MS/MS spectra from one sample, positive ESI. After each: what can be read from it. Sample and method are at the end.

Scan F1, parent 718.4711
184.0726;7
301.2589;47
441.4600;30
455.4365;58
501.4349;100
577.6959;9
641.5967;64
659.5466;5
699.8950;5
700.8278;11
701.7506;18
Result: Ion formula probably C37H68NO12+. This scan alone may not settle the call. Elutes at 26.9 min.

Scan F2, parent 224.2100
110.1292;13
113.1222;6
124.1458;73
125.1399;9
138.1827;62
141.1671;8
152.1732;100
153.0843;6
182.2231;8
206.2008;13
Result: Ion formula probably C13H26N3+. This scan alone may not settle the call. Much of the strong signal is not assigned to this ion. Elutes at 26.9 min.

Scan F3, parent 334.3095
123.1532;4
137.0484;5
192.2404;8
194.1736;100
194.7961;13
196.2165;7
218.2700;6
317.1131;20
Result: Composition C22H40NO+; not identified further. This scan alone may not settle the call. Much of the strong signal is not assigned to this ion. Elutes at 27.0 min.

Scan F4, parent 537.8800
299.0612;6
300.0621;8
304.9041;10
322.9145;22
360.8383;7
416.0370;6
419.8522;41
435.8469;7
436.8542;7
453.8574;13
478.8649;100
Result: Reads as inorganic or metal-containing ion. Confidence 0.80. Elutes at 27.2 min.

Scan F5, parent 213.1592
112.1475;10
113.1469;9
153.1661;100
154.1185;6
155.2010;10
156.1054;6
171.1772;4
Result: Composition C11H21N2O2+; not identified further. This scan alone may not settle the call. Much of the strong signal is not assigned to this ion. Elutes at 27.3 min.

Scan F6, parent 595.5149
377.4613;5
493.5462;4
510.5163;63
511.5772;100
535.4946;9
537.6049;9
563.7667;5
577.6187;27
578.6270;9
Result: Reads as inorganic or metal-containing ion. Confidence 0.65. Elutes at 27.8 min.

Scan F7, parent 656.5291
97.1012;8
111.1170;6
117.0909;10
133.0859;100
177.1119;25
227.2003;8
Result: [M+NH4]+ of C34H70O10; a weak lead is CCCCCCCCCCCCCCCCOCCOCCOCCOCCOCCOCCOCCOCCOCCO or something close to it. Class: Organooxygen compounds. Confidence 0.63. Elutes at 28.1 min.
Possible structures for C34H70O10 [M+NH4]+ (probability): CCCCCCCCCCCCCCCCOCCOCCOCCOCCOCCOCCOCCOCCOCCO: 63% | none of these: 37%
Peaks: 227.2003: C14H27O2+ | 117.0909: C6H13O2+ | 111.1170: C8H15+ | 97.1012: C7H13+

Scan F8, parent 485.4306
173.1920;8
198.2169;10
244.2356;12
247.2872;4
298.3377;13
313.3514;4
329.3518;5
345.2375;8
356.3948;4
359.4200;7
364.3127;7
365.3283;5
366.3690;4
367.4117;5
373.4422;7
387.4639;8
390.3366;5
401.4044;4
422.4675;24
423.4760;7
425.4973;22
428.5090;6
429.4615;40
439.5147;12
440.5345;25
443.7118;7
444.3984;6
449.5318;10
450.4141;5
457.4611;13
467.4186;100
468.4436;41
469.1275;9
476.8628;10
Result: Ion formula probably C28H57N2O4+. Elutes at 29.5 min.

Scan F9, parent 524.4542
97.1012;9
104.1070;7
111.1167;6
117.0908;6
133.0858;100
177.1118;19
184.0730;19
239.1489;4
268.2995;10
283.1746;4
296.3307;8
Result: [M+NH4]+ of C28H58O7; a weak lead is CCCCCCCCCCCCCCCCOCCOCCOCCOCCOCCOCCO or something close to it. Class: Organooxygen compounds. Confidence 0.52. Elutes at 29.8 min.
Possible structures for C28H58O7 [M+NH4]+ (probability): CCCCCCCCCCCCCCCCOCCOCCOCCOCCOCCOCCO: 28% | none of these: 72%
Peaks: 283.1746: C12H27O7+ | 268.2995: C18H38N+ | 239.1489: C10H23O6+ | 117.0908: C6H13O2+ | 111.1167: C8H15+ | 97.1012: C7H13+

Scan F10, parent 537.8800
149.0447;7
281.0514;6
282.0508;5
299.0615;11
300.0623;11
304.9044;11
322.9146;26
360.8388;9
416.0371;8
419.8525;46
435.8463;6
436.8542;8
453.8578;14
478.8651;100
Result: Reads as inorganic or metal-containing ion. Confidence 0.80. Elutes at 33.7 min.

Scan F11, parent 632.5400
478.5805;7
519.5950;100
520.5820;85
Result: Reads as inorganic or metal-containing ion. This scan alone may not settle the call. Confidence 0.73. Elutes at 34.5 min.

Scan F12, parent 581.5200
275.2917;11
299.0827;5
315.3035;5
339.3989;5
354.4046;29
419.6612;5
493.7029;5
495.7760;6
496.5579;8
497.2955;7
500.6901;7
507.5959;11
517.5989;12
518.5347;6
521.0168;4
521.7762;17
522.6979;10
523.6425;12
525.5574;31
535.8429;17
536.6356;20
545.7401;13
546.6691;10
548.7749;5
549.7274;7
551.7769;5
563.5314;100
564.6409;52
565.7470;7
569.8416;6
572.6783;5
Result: Reads as inorganic or metal-containing ion. Confidence 0.65. Elutes at 35.8 min.

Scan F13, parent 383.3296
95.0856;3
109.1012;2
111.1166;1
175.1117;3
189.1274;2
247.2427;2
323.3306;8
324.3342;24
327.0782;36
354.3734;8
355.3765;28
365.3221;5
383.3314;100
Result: Ion formula probably C27H43O+. Elutes at 36.4 min.

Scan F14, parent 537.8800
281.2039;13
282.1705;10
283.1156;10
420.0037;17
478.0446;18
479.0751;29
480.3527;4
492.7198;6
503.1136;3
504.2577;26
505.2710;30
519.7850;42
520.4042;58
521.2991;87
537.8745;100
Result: Reads as inorganic or metal-containing ion. This scan alone may not settle the call. Confidence 0.78. Elutes at 37.6 min.

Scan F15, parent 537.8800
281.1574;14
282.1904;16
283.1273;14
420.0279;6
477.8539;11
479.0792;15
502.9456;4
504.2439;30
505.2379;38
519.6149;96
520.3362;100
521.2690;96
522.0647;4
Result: Reads as inorganic or metal-containing ion. This scan alone may not settle the call. Confidence 0.78. Elutes at 40.4 min.

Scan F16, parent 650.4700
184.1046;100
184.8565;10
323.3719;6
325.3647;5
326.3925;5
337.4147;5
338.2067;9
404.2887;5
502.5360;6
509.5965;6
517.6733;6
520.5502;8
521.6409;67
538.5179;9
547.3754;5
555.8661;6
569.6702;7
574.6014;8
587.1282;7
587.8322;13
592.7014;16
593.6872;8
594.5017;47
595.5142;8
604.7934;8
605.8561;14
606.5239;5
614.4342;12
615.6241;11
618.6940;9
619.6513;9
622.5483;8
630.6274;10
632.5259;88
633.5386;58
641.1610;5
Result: Ion formula probably C34H69NO8P+. This scan alone may not settle the call. Much of the strong signal is not assigned to this ion. Elutes at 42.5 min.

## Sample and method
Source: Homo sapiens
Acquired on: LTQ Orbitrap Velos
Treatment: mock infection
Method: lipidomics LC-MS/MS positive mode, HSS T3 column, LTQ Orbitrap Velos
Time: 0 h
Material: primary human airway epithelial cells
Project: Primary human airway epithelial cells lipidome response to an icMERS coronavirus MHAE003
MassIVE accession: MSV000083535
